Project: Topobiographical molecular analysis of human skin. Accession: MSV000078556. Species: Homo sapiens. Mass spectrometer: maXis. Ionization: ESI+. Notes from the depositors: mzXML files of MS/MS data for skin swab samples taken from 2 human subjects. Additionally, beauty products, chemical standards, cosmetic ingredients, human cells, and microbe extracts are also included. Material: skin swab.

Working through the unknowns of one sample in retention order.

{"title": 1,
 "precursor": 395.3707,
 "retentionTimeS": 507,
 "msms": [[105.068, 3, "C8H9+"], [107.966, 4], [108.090, 3], [117.070, 4, "C9H9+"], [127.146, 4, "C9H19+"], [131.084, 8, "C10H11+"], [133.100, 5, "C10H13+"], [143.086, 5, "C11H11+"], [144.083, 3], [145.099, 16, "C11H13+"], [147.118, 7, "C11H15+"], [149.023, 5], [150.025, 4], [157.100, 3, "C12H13+"], [159.115, 9, "C12H15+"], [160.116, 5], [161.131, 4, "C12H17+"], [173.132, 13, "C13H17+"], [195.121, 8], [201.162, 7, "C15H21+"], [203.178, 4, "C15H23+"], [207.216, 3], [213.163, 11, "C16H21+"], [229.209, 4], [241.197, 5], [255.211, 5, "C19H27+"], [261.270, 3], [275.269, 7, "C20H35+"], [277.295, 3], [289.291, 5], [311.276, 6], [315.306, 4, "C23H39+ (loss of C6H8)"], [327.304, 4, "C24H39+ (loss of C5H8)"], [330.321, 5], [393.293, 11], [395.365, 100, "C29H47+ precursor"]]}
Result: Tentative composition C29H47+. This scan alone may not settle the call.

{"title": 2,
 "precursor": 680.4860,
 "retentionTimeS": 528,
 "msms": [[115.079, 9], [134.112, 8], [135.123, 8], [145.097, 10], [156.096, 12], [215.157, 10], [251.040, 11], [260.927, 8], [261.116, 9], [273.181, 9], [296.945, 9], [298.733, 9], [307.104, 8, "C16H20O4P+"], [311.302, 8], [327.076, 23], [328.078, 17], [337.101, 12], [337.191, 9], [365.133, 92], [366.141, 18], [367.152, 10], [383.139, 38, "C22H24O4P+"], [384.141, 21], [420.867, 8], [439.200, 35, "C26H32O4P+"], [440.206, 15], [495.260, 26, "C30H40O4P+"], [495.797, 8], [545.378, 10, "C33H54O4P+"], [559.415, 8], [581.763, 8], [607.392, 27, "C38H56O4P+ (loss of C4H11N)"], [663.450, 100, "C42H64O4P+ (loss of NH3)"], [664.456, 53], [665.453, 25], [678.497, 12]]}
Result: [M+NH4]+ of C42H63O4P, probably Tris(2,4-di-tert-butylphenyl)phosphate, CC(C)(C)c1ccc(OP(=O)(Oc2ccc(C(C)(C)C)cc2C(C)(C)C)Oc2ccc(C(C)(C)C)cc2C(C)(C)C)c(C(C)(C)C)c1.
Possible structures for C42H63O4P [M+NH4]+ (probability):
  Tris(2,4-di-tert-butylphenyl)phosphate, CC(C)(C)c1ccc(OP(=O)(Oc2ccc(C(C)(C)C)cc2C(C)(C)C)Oc2ccc(C(C)(C)C)cc2C(C)(C)C)c(C(C)(C)C)c1 (79%)
  not listed (21%)

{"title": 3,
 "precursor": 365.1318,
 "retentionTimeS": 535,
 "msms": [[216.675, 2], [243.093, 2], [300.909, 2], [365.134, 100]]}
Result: Tentative composition C20H22NaO5+. This scan alone may not settle the call.

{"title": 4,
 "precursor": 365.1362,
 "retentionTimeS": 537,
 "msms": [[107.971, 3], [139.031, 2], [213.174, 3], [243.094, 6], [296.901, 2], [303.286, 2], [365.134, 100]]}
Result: Tentative composition C20H22NaO5+. This scan alone may not settle the call.

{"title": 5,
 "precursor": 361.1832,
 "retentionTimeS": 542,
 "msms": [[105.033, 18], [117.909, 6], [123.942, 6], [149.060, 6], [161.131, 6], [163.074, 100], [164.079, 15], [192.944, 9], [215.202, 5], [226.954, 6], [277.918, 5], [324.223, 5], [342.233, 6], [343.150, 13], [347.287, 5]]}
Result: Tentative composition C20H26NO5+. What was isolated is the M+1 isotope of that ion.

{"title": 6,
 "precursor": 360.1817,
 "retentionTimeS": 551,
 "msms": [[105.032, 26, "C7H5O+"], [106.033, 5], [107.967, 9], [161.056, 4], [161.099, 6], [163.075, 100, "C10H11O2+"], [164.076, 14], [192.947, 4], [205.021, 4], [209.112, 4], [343.146, 4], [357.284, 4], [358.288, 4]]}
Result: Likely Di(propylene glycol) dibenzoate, CC(COCC(C)OC(=O)c1ccccc1)OC(=O)c1ccccc1 or a close isomer (C20H22O5, [M+NH4]+). Class: Benzene and substituted derivatives. This scan alone may not settle the call.
Possible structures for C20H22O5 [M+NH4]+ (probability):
  Di(propylene glycol) dibenzoate, CC(COCC(C)OC(=O)c1ccccc1)OC(=O)c1ccccc1 (42%)
  2-(2-benzoyloxypropoxy)propyl benzoate, CC(COC(=O)c1ccccc1)OCC(C)OC(=O)c1ccccc1 (17%)
  2-(1-benzoyloxypropan-2-yloxy)propyl benzoate, CC(COC(=O)c1ccccc1)OC(C)COC(=O)c1ccccc1 (9%)
  3-(3-benzoyloxypropoxy)propyl benzoate, O=C(OCCCOCCCOC(=O)c1ccccc1)c1ccccc1 (7%)
  not listed (25%)

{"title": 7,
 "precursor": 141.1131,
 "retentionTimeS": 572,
 "msms": [[98.074, 5], [112.045, 6], [112.086, 24, "C5H10N3+ (loss of CH3N)"], [113.089, 10], [141.112, 100, "C6H13N4+ precursor"]]}
Result: Ion C6H13N4+, likely [M+H]+ of C6H12N4; structure open. This scan alone may not settle the call.
Possible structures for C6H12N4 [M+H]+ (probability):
  Methenamine, C1N2CN3CN1CN(C2)C3 (25%)
  1,3,5,7-tetrazatricyclo[5.1.1.13,5]decane, C1N2CN1CN1CN(C1)C2 (14%)
  1,3,5-triazatricyclo[3.3.1.03,7]nonan-7-amine, NC12CN3CN(CN1C3)C2 (4%)
  not listed (57%)

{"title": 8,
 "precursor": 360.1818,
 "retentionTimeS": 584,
 "msms": [[105.031, 30, "C7H5O+"], [107.967, 5], [158.964, 6], [163.074, 100, "C10H11O2+"], [163.923, 4], [164.076, 19], [176.001, 4], [192.937, 4], [252.868, 4], [298.090, 5], [343.146, 4], [358.141, 5]]}
Result: Likely Di(propylene glycol) dibenzoate, CC(COCC(C)OC(=O)c1ccccc1)OC(=O)c1ccccc1 or a close isomer (C20H22O5, [M+NH4]+). Class: Benzene and substituted derivatives. This scan alone may not settle the call.
Possible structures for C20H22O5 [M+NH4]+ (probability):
  Di(propylene glycol) dibenzoate, CC(COCC(C)OC(=O)c1ccccc1)OC(=O)c1ccccc1 (42%)
  2-(2-benzoyloxypropoxy)propyl benzoate, CC(COC(=O)c1ccccc1)OCC(C)OC(=O)c1ccccc1 (17%)
  2-(1-benzoyloxypropan-2-yloxy)propyl benzoate, CC(COC(=O)c1ccccc1)OC(C)COC(=O)c1ccccc1 (9%)
  3-(3-benzoyloxypropoxy)propyl benzoate, O=C(OCCCOCCCOC(=O)c1ccccc1)c1ccccc1 (7%)
  not listed (25%)

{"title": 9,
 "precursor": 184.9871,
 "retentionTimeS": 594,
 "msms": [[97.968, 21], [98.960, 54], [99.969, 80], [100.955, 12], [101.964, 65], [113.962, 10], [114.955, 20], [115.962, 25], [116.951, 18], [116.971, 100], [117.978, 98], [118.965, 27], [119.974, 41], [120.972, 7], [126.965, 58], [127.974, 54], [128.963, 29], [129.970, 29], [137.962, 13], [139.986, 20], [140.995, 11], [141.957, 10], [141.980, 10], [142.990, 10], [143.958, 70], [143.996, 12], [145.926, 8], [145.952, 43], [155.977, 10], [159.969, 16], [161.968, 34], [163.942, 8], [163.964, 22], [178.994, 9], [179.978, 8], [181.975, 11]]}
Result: Likely inorganic or metal-containing ion. This scan alone may not settle the call.

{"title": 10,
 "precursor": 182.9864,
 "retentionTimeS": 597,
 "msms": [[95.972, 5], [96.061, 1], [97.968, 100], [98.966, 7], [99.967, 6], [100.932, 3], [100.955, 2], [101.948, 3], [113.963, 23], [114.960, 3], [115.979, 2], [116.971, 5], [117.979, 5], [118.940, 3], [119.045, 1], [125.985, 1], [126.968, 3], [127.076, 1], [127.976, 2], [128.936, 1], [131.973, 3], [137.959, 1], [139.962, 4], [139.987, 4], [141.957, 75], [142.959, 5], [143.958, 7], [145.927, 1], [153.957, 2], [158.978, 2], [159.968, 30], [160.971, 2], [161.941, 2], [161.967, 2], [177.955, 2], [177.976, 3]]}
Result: Likely inorganic or metal-containing ion.
